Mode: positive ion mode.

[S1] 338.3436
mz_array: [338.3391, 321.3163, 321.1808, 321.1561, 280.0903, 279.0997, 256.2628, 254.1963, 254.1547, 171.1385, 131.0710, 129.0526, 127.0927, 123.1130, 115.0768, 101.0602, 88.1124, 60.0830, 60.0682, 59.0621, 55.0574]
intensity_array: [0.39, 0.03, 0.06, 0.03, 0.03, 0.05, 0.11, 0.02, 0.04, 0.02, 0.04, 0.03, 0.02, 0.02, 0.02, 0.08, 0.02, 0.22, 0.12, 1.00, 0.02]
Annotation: Best ion formula, uncertain: C22H44NO+. This scan alone may not settle the call. Some main peaks are unassigned, so the spectrum may be mixed. RT = 3.7 min

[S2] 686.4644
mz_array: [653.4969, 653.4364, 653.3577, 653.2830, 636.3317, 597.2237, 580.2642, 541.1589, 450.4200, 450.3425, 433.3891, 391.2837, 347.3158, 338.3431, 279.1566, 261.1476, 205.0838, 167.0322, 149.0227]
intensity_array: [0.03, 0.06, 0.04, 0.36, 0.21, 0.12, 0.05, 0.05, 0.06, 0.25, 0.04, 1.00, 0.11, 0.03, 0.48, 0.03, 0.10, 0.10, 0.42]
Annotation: Best ion formula, uncertain: C40H64NO8+. Another ion of the same compound would help confirm this. Estimated probability 0.82. RT = 3.7 min.
Fragment ions: m/z 450.3425 C23H48NO7+; m/z 433.3891 C25H53O5+; m/z 391.2837 C24H39O4+; m/z 347.3158 C20H43O4+; m/z 149.0227 C8H5O3+

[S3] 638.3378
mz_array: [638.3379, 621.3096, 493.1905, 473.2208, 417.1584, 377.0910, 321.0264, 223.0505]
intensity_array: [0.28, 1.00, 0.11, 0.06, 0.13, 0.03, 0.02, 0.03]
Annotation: Best ion formula, uncertain: C33H54NO7P2+. Another ion of the same compound would help confirm this. Estimated probability 0.87. RT = 4.5 min.
Fragment ions: m/z 638.3379 precursor; m/z 621.3096 C33H51O7P2+ (NH3 lost); m/z 493.1905 C25H35O6P2+; m/z 473.2208 C23H39O6P2+; m/z 417.1584 C19H31O6P2+

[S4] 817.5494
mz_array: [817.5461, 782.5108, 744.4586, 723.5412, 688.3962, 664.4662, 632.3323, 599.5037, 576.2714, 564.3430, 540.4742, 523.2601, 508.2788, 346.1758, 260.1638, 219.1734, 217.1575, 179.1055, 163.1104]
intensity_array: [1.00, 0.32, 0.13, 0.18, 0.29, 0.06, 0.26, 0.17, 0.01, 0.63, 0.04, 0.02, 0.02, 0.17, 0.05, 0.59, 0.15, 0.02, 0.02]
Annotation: Ion C48H73N4O7+, likely [M+NH4]+ of C48H69N3O7; structure open. Class: Benzene and substituted derivatives. Estimated probability 0.73. RT = 5.3 min.
Fragment ions: m/z 817.5461 precursor; m/z 782.5108 C48H68N3O6+ (H2O + NH3 lost); m/z 744.4586 C44H62N3O7+ (C4H11N lost); m/z 688.3962 C40H54N3O7+; m/z 664.4662 C40H62N3O5+; m/z 632.3323 C36H46N3O7+; m/z 564.3430 C33H46N3O5+; m/z 540.4742 C31H62N3O4+; m/z 346.1758 C18H24N3O4+; m/z 260.1638 C16H22NO2+; m/z 219.1734 C15H23O+; m/z 217.1575 C15H21O+
Structure candidates for C48H69N3O7 [M+NH4]+, most likely first: CC(C)(C)c1cc(Cn2c(=O)n(Cc3cc(C(C)(C)C)c(O)c(C(C)(C)C)c3)c(=O)n(C(O)c3cc(C(C)(C)C)c(O)c(C(C)(C)C)c3)c2=O)cc(C(C)(C)C)c1O (in silico) 12%; CC(C)(C)c1cc(Cn2c(=O)n(Cc3cc(C(C)(C)C)c(O)c(C(C)(C)C)c3)c(=O)n(Cc3cc(C(C)(C)C)c(O)c(C(C)(C)CO)c3)c2=O)cc(C(C)(C)C)c1O (in silico) 4%; not listed 84%

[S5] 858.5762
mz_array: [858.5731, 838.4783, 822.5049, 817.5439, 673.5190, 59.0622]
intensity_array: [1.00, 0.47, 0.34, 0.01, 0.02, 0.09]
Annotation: Best ion formula, uncertain: C50H76N5O7+. Another ion of the same compound would help confirm this. RT = 5.3 min

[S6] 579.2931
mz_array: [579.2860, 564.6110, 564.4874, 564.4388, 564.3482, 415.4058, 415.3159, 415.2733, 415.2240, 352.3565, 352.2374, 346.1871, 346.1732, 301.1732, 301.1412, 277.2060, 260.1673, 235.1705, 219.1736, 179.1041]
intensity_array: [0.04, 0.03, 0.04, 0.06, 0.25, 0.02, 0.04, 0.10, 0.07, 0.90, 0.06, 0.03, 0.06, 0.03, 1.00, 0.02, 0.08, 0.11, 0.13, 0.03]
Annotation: Best ion formula, uncertain: C32H44NaO8+. RT = 5.3 min

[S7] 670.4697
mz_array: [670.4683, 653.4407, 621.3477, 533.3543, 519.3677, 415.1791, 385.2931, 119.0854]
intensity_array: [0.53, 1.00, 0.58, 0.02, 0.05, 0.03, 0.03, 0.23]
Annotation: Ion C40H64NO7+, likely [M+NH4]+ of C40H60O7; structure open. This scan alone may not settle the call. Estimated probability 0.72. RT = 5.3 min.
Fragment ions: m/z 670.4683 precursor; m/z 653.4407 C40H61O7+ (NH3 lost); m/z 519.3677 C31H51O6+; m/z 119.0854 C9H11+
Structure candidates for C40H60O7 [M+NH4]+, most likely first: CCCCCCCCCCCCCCCCCC(=O)OCC(O)C1OC(c2ccc(C)cc2)OC2COC(c3ccc(C)cc3)OC21 27%; not listed 73%

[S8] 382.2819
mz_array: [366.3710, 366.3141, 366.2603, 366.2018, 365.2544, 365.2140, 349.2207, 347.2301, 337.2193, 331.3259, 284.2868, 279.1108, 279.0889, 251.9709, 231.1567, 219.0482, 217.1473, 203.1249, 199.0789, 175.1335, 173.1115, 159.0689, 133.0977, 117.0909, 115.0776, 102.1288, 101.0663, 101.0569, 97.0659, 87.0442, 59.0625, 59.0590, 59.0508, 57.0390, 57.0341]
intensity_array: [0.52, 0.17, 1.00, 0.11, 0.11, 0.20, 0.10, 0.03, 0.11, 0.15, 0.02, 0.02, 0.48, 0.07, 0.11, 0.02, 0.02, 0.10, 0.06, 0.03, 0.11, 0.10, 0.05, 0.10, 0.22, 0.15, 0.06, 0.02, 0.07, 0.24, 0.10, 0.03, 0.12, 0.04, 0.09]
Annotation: Losses from the precursor: NH3 to 365.2544. By mass alone: 117.0909 C6H13O2+, 87.0442 C4H7O2+, 57.0341 C3H5O+. RT = 5.4 min

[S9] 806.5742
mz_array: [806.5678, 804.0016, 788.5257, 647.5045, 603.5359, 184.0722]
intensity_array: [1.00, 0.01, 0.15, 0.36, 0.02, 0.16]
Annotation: A weak lead: PC 38:6, C46H80NO8P, [M+H]+. Estimated probability 0.58. RT = 5.9 min.
Fragment ions: m/z 806.5678 precursor; m/z 647.5045 C43H67O4+; m/z 603.5359 C39H71O4+; m/z 184.0722 C5H15NO4P+

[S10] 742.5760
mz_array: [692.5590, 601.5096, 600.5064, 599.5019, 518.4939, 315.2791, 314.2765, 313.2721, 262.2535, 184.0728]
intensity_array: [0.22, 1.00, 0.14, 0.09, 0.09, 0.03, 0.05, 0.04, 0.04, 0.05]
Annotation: Ion C42H81NO7P+, likely [M+H]+ of C42H80NO7P; structure open. This scan alone may not settle the call. Estimated probability 0.73. RT = 6.3 min.
Fragment ions: m/z 692.5590 C38H79NO7P+ (C4H2 lost); m/z 599.5019 C39H67O4+; m/z 518.4939 C34H64NO2+; m/z 313.2721 C19H37O3+; m/z 262.2535 C18H32N+; m/z 184.0728 C5H15NO4P+

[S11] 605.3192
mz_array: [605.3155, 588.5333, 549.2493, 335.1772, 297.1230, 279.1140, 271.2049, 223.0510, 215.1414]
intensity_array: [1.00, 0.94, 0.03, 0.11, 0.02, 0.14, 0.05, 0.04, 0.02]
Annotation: Composition C33H51O6P2+; not identified further. RT = 7.4 min

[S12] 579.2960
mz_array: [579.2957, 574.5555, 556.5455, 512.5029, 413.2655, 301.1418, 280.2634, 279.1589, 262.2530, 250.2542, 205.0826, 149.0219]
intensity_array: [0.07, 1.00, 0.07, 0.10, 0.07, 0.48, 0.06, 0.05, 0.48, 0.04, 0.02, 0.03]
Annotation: Composition C32H44NaO8+; not identified further. This scan alone may not settle the call. Some main peaks are unassigned, so the spectrum may be mixed. RT = 7.5 min

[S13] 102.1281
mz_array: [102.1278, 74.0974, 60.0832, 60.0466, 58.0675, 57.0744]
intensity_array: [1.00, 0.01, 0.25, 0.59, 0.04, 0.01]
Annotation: Best ion formula, uncertain: C6H16N+. RT = 7.5 min

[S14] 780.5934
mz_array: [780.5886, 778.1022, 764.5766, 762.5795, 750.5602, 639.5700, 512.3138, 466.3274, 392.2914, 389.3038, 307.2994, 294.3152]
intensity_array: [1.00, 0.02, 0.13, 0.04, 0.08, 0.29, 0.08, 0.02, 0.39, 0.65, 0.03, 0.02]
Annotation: A weak lead: PE O-40:5, C45H82NO7P, [M+H]+. Estimated probability 0.52. RT = 7.6 min.
Fragment ions: m/z 780.5886 precursor; m/z 762.5795 C45H81NO6P+ (H2O lost); m/z 639.5700 C43H75O3+; m/z 512.3138 C27H47NO6P+; m/z 392.2914 C20H43NO4P+; m/z 389.3038 C25H41O3+; m/z 307.2994 C21H39O+

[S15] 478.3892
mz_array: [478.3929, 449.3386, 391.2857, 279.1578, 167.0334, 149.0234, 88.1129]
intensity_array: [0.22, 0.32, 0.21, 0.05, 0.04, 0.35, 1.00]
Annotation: Best ion formula, uncertain: C29H52NO4+. This scan alone may not settle the call. Estimated probability 0.81. RT = 7.8 min.
Fragment ions: m/z 478.3929 precursor; m/z 391.2857 C24H39O4+ (C5H13N lost); m/z 279.1578 C16H23O4+; m/z 149.0234 C8H5O3+; m/z 88.1129 C5H14N+

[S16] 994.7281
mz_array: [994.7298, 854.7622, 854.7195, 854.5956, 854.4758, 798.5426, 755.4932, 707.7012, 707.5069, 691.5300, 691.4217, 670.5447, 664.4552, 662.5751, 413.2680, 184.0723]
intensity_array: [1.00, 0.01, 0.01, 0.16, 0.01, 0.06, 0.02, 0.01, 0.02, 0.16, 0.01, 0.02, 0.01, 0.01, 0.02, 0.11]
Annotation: A weak lead: PC 52:10, C60H100NO8P, [M+H]+. Estimated probability 0.51. RT = 8.0 min.
Fragment ions: m/z 994.7298 precursor; m/z 798.5426 C47H77NO7P+; m/z 691.5300 C45H71O5+; m/z 413.2680 C26H37O4+; m/z 184.0723 C5H15NO4P+

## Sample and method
Source: Mus musculus
Time: 1 year old
Material: retinal tissue
Genotype: ABCA1/ABCG1 double knockout, macrophage specific (LysM Cre)
Method: QTOF positive mode
Sex: female
Title: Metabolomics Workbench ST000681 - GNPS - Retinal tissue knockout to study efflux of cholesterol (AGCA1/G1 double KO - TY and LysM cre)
Keywords: Metabolomics Workbench, ST000681, MS analysis
Repository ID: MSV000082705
